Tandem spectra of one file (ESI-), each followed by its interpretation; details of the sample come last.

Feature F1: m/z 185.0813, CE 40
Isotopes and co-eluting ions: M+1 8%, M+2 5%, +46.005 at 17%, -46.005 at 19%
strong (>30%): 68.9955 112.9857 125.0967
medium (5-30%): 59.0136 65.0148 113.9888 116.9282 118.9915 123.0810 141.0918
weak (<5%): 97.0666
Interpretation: Losses from the precursor: CO2 to 141.0918. No confident formula. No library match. RT 13.0 min.

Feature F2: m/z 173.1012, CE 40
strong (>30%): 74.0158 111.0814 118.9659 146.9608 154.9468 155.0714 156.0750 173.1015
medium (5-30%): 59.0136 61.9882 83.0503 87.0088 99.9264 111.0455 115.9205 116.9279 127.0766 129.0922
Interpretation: Losses from the precursor: NH3 to 156.0750. No confident formula. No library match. RT 13.1 min.

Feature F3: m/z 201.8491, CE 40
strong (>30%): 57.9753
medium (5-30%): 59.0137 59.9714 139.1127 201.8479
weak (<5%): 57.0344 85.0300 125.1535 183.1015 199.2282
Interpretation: Likely inorganic or metal-containing ion. Confidence 0.80. RT 13.1 min.

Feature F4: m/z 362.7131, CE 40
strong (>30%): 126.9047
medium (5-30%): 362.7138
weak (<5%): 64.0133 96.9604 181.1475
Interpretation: Likely inorganic or metal-containing ion. Confidence 0.65. RT 13.1 min.

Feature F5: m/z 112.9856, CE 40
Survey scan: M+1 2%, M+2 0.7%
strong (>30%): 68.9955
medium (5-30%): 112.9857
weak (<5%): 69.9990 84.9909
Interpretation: Losses from the precursor: CO2 to 68.9955. [M-H]- of C2HF3O2, probably Trifluoroacetic acid, O=C(O)C(F)(F)F. Class: Carboxylic acids and derivatives. A better scan would help confirm this. Confidence 0.77. RT 13.1 min.
Ranked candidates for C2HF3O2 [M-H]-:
- Trifluoroacetic acid, O=C(O)C(F)(F)F: 0.77
- something else: 0.23

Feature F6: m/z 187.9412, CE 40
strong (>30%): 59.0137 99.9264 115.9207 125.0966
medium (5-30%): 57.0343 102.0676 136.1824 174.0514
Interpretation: No confident formula. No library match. RT 13.1 min.

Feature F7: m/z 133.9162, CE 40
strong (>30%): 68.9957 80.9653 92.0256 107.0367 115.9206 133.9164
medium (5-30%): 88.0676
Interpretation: No confident formula. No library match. The spectrum may be mixed. RT 13.1 min.

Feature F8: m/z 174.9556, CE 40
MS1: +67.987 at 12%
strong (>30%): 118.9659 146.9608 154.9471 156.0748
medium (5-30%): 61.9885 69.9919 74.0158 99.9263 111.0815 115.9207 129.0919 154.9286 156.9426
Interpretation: Losses from the precursor: CO to 146.9608. No confident formula. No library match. RT 13.1 min.

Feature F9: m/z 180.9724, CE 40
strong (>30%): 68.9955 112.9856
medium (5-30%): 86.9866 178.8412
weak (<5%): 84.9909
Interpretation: Likely inorganic or metal-containing ion. Confidence 0.80. The spectrum may be mixed. RT 13.2 min.

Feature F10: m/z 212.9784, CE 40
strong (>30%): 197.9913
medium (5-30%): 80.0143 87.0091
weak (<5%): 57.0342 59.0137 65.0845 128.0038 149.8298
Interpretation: No confident formula. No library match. The spectrum may be mixed. RT 13.2 min.

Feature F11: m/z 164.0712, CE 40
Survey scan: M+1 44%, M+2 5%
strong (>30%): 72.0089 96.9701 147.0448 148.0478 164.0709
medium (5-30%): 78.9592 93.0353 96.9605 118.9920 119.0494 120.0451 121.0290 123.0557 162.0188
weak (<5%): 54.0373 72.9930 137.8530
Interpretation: Losses from the precursor: NH3 to 147.0448. No confident formula. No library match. RT 13.2 min.

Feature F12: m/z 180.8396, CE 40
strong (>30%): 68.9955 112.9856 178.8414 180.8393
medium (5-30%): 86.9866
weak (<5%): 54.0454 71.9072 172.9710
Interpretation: Likely inorganic or metal-containing ion. Confidence 0.80. RT 13.2 min.

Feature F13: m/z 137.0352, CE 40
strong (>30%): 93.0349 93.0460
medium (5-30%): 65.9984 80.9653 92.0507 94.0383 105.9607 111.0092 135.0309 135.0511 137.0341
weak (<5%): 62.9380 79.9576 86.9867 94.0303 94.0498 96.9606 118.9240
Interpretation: Losses from the precursor: CO2 to 93.0460. Ion C6H5N2O2-, likely [M-H]- of C6H6N2O2; structure open. The spectrum may be mixed. RT 13.2 min.

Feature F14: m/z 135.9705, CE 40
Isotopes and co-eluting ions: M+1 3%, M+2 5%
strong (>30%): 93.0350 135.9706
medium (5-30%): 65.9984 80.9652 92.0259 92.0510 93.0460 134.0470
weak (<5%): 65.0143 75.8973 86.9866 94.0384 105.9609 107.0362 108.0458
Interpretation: Ion C2H2NO4S-, likely [M-H]- of C2H3NO4S; structure open. RT 13.2 min.

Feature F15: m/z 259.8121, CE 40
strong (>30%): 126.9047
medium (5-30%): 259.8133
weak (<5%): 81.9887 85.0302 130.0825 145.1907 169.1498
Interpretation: Likely inorganic or metal-containing ion. Confidence 0.65. RT 13.2 min.

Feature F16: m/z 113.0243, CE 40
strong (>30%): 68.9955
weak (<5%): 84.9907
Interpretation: Ion C5H5O3-, likely [M-H]- of C5H6O3; structure open. Much of the strong signal is not assigned to this ion. The spectrum may be mixed. RT 13.2 min.

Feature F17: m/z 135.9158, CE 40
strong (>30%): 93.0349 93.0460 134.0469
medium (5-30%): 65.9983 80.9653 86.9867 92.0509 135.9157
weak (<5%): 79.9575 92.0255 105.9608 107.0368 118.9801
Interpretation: No confident formula. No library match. The spectrum may be mixed. RT 13.2 min.

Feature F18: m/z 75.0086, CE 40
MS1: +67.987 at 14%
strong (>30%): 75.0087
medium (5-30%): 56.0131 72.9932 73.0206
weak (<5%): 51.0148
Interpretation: Tentative composition C2H3O3-. May be an in-source fragment. RT 13.3 min.

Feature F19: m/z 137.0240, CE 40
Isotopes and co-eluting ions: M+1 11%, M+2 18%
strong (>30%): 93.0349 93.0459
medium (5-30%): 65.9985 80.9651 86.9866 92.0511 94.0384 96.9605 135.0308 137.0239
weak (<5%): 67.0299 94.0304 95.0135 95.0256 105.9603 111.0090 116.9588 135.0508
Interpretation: Losses from the precursor: CO2 to 93.0349. Ion C7H5O3-, likely [M-H]- of C7H6O3; structure open. RT 13.3 min.

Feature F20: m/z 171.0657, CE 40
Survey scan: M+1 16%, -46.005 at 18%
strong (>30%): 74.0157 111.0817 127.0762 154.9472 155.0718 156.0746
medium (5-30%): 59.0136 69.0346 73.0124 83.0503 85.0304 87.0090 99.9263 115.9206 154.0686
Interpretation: Losses from the precursor: CO2 to 127.0762. Tentative composition C8H11O4-. RT 13.3 min.

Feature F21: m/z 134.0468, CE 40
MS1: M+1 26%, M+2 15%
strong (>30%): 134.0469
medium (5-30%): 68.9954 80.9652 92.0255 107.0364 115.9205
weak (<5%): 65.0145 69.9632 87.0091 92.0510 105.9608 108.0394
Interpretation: Losses from the precursor: HCN to 107.0364. No confident formula. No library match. RT 13.3 min.

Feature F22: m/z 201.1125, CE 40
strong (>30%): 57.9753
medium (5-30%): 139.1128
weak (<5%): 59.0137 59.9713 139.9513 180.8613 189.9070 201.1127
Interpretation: Composition C10H17O4-; not identified further. Much of the strong signal is not assigned to this ion. The spectrum may be mixed. RT 13.3 min.

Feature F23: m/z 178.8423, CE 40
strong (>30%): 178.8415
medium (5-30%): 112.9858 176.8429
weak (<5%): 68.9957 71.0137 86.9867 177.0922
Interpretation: Likely inorganic or metal-containing ion. Confidence 0.80. RT 13.4 min.

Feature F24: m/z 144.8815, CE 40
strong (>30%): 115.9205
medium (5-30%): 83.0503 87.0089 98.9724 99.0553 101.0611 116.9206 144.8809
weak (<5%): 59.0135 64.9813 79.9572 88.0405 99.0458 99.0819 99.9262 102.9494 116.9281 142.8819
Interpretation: No confident formula. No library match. The spectrum may be mixed. RT 13.4 min.

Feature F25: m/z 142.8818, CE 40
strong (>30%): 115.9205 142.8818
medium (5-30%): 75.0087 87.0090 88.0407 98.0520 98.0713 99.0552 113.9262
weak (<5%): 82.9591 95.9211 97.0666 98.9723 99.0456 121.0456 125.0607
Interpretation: No confident formula. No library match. The spectrum may be mixed. RT 13.4 min.

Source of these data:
Organism or sample type: Caenorhabditis elegans
Treatment: heat shock
Fraction: 4-4.5 min
Method: negative mode
This injection: fractionation: fraction 4-4.5 min
Data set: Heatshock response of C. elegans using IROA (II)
